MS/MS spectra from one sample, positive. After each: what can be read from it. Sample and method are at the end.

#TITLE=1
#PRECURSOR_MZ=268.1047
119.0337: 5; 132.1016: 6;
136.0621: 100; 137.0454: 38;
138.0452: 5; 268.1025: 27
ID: [M+H]+ of C10H13N5O4, probably Adenosine, Nc1ncnc2c1ncn2C1OC(CO)C(O)C1O. Likely class: Purine nucleosides. tR 0.6 min.
Peak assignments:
- m/z 268.1025 precursor
- m/z 137.0454 C5H5N4O+ (loss of C5H9NO3)
- m/z 136.0621 C5H6N5+ protonated adenine
Ranked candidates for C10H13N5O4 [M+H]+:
- Adenosine, Nc1ncnc2c1ncn2C1OC(CO)C(O)C1O (83%)
- other (17%)

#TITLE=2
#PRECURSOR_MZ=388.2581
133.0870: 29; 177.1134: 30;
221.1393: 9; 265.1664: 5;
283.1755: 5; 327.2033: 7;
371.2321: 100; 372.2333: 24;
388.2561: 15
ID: Losses from the precursor: NH3 to 371.2321. Candidate ion formulas, none certain: C20H35N3NaO3+ 0.21. tR 3.4 min.

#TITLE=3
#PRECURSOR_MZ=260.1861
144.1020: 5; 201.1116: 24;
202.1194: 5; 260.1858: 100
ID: Tentative composition C13H26NO4+. tR 3.8 min.
Peak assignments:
- m/z 260.1858 precursor
- m/z 201.1116 C10H17O4+ (loss of C3H9N)
- m/z 144.1020 C7H14NO2+ (loss of C6H12O2)

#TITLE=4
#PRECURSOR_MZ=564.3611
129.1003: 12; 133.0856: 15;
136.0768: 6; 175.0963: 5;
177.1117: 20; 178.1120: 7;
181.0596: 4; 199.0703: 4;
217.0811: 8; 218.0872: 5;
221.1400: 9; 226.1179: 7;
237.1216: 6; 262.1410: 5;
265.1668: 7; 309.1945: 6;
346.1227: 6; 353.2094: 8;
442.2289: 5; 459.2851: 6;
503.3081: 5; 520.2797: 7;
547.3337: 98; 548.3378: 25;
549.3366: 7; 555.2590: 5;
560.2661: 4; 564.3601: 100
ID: [M+NH4]+ of C24H50O13, probably dodecaethylene glycol, OCCOCCOCCOCCOCCOCCOCCOCCOCCOCCOCCOCCO. tR 3.9 min.
Peak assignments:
- m/z 564.3601 precursor
- m/z 547.3337 C24H51O13+ (loss of NH3)
- m/z 503.3081 C22H47O12+ (loss of C2H7NO)
- m/z 221.1400 C10H21O5+
- m/z 177.1117 C8H17O4+
- m/z 175.0963 C8H15O4+
- m/z 133.0856 C6H13O3+
Ranked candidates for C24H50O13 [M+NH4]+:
- dodecaethylene glycol, OCCOCCOCCOCCOCCOCCOCCOCCOCCOCCOCCOCCO (76%)
- other (24%)

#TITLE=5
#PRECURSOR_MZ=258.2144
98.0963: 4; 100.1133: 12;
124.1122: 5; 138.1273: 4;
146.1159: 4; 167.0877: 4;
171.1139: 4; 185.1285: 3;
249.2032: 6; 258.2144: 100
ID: Unknown. tR 4.1 min.

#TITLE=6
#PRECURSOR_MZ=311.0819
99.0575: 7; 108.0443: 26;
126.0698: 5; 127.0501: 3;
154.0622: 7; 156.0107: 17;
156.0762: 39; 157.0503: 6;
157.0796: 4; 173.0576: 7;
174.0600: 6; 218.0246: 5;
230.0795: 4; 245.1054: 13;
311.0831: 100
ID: [M+H]+ of C12H14N4O4S, probably Sulfadimethoxine, COc1cc(NS(=O)(=O)c2ccc(N)cc2)nc(OC)n1. tR 4.7 min.
Peak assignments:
- m/z 311.0831 precursor
- m/z 245.1054 C12H13N4O2+ (loss of H2O2S)
- m/z 218.0246 C6H8N3O4S+ (loss of C6H7N)
- m/z 174.0600 C7H12NO2S+ (loss of C5H3N3O2)
- m/z 156.0762 C6H10N3O2+ (loss of C6H5NO2S)
- m/z 156.0107 C6H6NO2S+ (loss of C6H9N3O2)
- m/z 154.0622 C6H8N3O2+ (loss of C6H7NO2S)
- m/z 127.0501 C5H7N2O2+ (loss of C7H8N2O2S)
- m/z 108.0443 C6H6NO+
Ranked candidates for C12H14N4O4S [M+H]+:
- Sulfadimethoxine, COc1cc(NS(=O)(=O)c2ccc(N)cc2)nc(OC)n1 (76%)
- sulphamoprine, COc1cc(OC)nc(NS(=O)(=O)c2ccc(N)cc2)n1 (9%)
- Sulfadoxine, COc1ncnc(NS(=O)(=O)c2ccc(N)cc2)c1OC (5%)
- other (10%)

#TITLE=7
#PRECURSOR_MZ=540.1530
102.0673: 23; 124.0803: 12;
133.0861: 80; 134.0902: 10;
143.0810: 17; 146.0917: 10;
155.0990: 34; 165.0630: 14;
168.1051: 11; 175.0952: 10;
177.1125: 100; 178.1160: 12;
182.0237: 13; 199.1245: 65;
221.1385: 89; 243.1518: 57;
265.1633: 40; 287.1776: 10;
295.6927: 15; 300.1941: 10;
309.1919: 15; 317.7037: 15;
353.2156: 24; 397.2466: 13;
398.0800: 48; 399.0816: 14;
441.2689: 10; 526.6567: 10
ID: [M+Na]+ of C23H27N5O7S; probably piperacillin, CCN1CCN(C(=O)NC(C(=O)NC2C(=O)N3C2SC(C)(C)C3C(=O)O)c2ccccc2)C(=O)C1=O or a near isomer. tR 5.0 min.
Peak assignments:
- m/z 146.0917 C5H12N3O2+
- m/z 143.0810 C6H11N2O2+
- m/z 133.0861 C6H13O3+
- m/z 102.0673 C3H8N3O+
Ranked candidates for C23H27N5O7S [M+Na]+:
- piperacillin, CCN1CCN(C(=O)NC(C(=O)NC2C(=O)N3C2SC(C)(C)C3C(=O)O)c2ccccc2)C(=O)C1=O (49%)
- CCN1CCN(C(=O)NCC(=O)N(c2ccccc2)C2C(=O)N3C2SC(C)(C)C3C(=O)O)C(=O)C1=O (5%)
- CCN1CCN(C(=O)NC(C(=O)NC2=CNC(C(=O)O)C(C)(C)SC2=O)c2ccccc2)C(=O)C1=O (4%)
- CCN1CCN(C(=O)NC(C(=O)NC2(C(=O)O)N3C(=O)CC3SC2(C)C)c2ccccc2)C(=O)C1=O (4%)
- CCN1CCN(C(=O)NN(C(=O)Cc2ccccc2)C2C(=O)N3C2SC(C)(C)C3C(=O)O)C(=O)C1=O (4%)
- other (34%)

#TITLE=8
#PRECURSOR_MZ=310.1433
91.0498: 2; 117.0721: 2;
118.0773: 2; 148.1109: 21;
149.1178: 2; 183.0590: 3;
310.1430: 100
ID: [M+H]+ of C17H18F3NO, probably Fluoxetine, CNCCC(Oc1ccc(C(F)(F)F)cc1)c1ccccc1. tR 5.7 min.
Peak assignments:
- m/z 310.1430 precursor
- m/z 148.1109 C10H14N+ (loss of C7H5F3O)
- m/z 117.0721 C6H10FO+ (loss of C11H9F2N)
Ranked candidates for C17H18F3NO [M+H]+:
- Fluoxetine, CNCCC(Oc1ccc(C(F)(F)F)cc1)c1ccccc1 (89%)
- other (11%)

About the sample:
Organism or sample type: Homo sapiens
Acquired on: maXis
Clinical group: cystic fibrosis
Extract: ethyl acetate:methanol:water 2:2:1
Material: lung tissue
Title: Cystic Fibrosis Human lung tissue
Tags: cystic fibrosis, human tissue, lung
Accession: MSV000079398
